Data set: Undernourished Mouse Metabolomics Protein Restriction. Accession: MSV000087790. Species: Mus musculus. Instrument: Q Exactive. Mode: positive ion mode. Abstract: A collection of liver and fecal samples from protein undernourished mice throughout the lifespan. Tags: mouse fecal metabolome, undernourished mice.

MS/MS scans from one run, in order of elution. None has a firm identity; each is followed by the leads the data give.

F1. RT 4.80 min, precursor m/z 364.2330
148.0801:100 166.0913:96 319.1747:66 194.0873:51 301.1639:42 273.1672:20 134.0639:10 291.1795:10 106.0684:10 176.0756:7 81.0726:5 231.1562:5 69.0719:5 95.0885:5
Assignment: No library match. Formula candidates: C21H34NO2S+ 0.08. Losses from the precursor: C2H7N to 319.1747.

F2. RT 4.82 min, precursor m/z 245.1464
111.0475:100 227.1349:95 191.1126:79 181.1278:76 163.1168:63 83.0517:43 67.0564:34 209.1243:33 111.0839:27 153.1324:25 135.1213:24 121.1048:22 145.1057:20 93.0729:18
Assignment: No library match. No formula scored well. Losses from the precursor: H2O to 227.1349, 2 H2O to 209.1243.

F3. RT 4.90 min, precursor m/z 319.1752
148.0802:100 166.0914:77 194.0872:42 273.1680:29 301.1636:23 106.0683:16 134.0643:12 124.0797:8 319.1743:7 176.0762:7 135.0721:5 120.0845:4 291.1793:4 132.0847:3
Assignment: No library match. No formula scored well. Losses from the precursor: H2O to 301.1636, CH2O2 to 273.1680.

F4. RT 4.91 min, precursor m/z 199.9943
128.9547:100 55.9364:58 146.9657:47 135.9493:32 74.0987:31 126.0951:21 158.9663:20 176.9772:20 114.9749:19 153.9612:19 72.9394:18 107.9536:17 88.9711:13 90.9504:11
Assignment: Likely inorganic or metal-containing ion. Estimated probability 0.80.

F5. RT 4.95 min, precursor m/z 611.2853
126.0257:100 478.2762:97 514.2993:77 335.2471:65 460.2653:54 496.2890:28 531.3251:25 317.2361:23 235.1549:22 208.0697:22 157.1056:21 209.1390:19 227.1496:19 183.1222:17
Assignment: C33H40N4NaO6+; most likely C33H40N4O6 as [M+Na]+. No structure assigned. This ion alone may not settle the call. Estimated probability 0.78.
Peak formulas, by exact mass: 514.2993: C31H38N4O3+•; 478.2762: C31H37NNaO2+; 460.2653: C31H35NNaO+; 208.0697: C7H11N3NaO3+; 183.1222: C6H16N4NaO+; 157.1056: C4H14N4NaO+

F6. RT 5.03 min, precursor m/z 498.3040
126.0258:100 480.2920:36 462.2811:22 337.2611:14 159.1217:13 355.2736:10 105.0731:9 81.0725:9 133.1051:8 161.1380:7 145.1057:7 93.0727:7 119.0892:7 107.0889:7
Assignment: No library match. No formula scored well. Losses from the precursor: H2O to 480.2920, 2 H2O to 462.2811.

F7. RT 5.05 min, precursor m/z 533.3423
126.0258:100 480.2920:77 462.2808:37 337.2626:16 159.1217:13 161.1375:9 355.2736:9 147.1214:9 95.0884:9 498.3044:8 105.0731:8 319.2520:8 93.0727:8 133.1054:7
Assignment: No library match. Formula candidates: C30H49N2O4S+ 0.10.

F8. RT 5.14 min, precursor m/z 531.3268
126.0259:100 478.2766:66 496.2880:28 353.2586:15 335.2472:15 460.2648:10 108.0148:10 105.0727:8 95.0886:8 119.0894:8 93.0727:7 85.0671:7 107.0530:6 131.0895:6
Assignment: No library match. Formula candidates: C30H47N2O4S+ 0.15. Losses from the precursor: H2O + NH3 to 496.2880.

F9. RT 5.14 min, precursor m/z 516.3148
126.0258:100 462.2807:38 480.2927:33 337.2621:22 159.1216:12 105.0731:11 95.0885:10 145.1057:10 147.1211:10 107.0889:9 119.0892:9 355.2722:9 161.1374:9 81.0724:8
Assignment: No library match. No formula scored well. Losses from the precursor: 2 H2O to 480.2927, 3 H2O to 462.2807.

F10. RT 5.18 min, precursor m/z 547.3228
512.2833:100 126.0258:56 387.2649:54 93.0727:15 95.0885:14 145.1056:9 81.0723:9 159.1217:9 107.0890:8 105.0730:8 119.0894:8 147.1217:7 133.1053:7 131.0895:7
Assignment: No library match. Formula candidates: C30H47N2O5S+ 0.13. Losses from the precursor: H2O + NH3 to 512.2833.

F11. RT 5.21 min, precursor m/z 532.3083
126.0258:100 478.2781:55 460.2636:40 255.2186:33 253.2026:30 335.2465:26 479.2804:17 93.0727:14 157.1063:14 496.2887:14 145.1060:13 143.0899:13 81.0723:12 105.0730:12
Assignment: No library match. No formula scored well. Losses from the precursor: 2 H2O to 496.2887, 3 H2O to 478.2781.

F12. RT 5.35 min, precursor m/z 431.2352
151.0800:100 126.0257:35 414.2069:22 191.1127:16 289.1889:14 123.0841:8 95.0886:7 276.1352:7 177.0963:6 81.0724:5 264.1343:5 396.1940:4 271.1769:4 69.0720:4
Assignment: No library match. Formula candidates: C19H35N4O5S+ 0.15. Losses from the precursor: NH3 to 414.2069.

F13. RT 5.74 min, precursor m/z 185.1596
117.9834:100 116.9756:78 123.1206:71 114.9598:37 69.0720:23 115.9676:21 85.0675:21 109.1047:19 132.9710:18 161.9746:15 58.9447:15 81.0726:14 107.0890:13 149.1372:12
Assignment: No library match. No formula scored well. Losses from the precursor: 2 H2O to 149.1372.

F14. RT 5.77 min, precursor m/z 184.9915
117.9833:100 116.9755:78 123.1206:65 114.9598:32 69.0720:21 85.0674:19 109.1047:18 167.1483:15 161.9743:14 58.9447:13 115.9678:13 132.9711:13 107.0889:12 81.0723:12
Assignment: Likely inorganic or metal-containing ion. A better scan would help confirm this. Estimated probability 0.73.

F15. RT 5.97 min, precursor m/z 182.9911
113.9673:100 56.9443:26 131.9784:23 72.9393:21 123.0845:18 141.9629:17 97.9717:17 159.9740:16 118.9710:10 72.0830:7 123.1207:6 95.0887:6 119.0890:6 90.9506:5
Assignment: Likely inorganic or metal-containing ion. Estimated probability 0.80.

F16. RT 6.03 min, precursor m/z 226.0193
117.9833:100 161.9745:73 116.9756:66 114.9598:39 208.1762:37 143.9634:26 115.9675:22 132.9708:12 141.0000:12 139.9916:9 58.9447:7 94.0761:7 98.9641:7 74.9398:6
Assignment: Likely inorganic or metal-containing ion. Estimated probability 0.80.

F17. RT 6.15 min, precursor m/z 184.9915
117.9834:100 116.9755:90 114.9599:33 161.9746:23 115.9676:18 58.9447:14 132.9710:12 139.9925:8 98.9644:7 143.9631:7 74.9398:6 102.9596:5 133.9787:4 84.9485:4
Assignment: Likely inorganic or metal-containing ion. Estimated probability 0.80.

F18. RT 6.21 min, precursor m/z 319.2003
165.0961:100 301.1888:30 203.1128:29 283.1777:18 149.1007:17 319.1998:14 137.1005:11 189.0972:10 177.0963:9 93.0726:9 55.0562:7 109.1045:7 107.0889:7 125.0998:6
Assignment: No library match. No formula scored well. Losses from the precursor: H2O to 301.1888, 2 H2O to 283.1777.

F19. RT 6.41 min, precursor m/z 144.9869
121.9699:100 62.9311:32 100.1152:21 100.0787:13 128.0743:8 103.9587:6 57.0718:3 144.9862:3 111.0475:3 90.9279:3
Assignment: Likely inorganic or metal-containing ion. Estimated probability 0.80.

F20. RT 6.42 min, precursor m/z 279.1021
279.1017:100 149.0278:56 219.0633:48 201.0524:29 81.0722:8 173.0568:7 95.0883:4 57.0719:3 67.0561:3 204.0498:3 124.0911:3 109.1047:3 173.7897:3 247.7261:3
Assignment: Best ion formula, uncertain: C18H15O3+. Possibly formed in the source. Some main peaks are unassigned, so the spectrum may be mixed.

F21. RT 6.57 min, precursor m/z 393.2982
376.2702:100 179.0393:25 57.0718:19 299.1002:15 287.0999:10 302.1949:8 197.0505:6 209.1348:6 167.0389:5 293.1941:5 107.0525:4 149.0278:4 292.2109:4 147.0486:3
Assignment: Best ion formula, uncertain: C22H42NaO4+. The call may need more than this one scan.

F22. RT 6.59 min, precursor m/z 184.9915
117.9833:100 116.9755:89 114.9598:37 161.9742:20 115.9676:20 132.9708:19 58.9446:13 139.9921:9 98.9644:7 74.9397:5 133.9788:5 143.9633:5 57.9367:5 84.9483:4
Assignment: Likely inorganic or metal-containing ion. Estimated probability 0.80.

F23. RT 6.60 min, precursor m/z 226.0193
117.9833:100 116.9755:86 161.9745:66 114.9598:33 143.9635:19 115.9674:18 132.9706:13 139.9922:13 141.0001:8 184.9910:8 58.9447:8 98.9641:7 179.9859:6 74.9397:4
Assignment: Likely inorganic or metal-containing ion. Estimated probability 0.80.

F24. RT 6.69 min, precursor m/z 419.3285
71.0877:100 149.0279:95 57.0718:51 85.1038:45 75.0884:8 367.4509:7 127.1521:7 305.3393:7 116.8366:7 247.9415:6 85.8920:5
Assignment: Best ion formula, uncertain: C25H43N2O3+. A better scan would help confirm this. Some main peaks are unassigned, so the spectrum may be mixed.

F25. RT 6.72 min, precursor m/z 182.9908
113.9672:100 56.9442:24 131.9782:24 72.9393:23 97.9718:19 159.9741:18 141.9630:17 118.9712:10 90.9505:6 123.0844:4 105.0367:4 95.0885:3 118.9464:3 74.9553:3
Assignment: Likely inorganic or metal-containing ion. Estimated probability 0.80.

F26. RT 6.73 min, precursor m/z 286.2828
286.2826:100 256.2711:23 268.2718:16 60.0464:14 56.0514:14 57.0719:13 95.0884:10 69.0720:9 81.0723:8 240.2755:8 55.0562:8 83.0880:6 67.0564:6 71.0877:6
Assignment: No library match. No formula scored well. Losses from the precursor: H2O to 268.2718, CH2O to 256.2711.

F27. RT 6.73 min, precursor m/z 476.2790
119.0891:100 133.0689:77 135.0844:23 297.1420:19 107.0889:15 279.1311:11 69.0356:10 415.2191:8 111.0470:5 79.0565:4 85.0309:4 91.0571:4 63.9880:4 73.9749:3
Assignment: Best ion formula, uncertain: C25H43KNO5+. This ion alone may not settle the call. Some main peaks are unassigned, so the spectrum may be mixed.

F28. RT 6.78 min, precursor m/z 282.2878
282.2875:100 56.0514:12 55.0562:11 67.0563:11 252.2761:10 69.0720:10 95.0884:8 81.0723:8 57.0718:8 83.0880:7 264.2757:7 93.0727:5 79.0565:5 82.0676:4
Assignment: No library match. No formula scored well. Losses from the precursor: H2O to 264.2757, CH2O to 252.2761.

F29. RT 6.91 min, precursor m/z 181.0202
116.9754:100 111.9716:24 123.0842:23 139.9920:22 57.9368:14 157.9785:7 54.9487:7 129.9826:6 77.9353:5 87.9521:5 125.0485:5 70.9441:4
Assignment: Likely inorganic or metal-containing ion. Estimated probability 0.80.
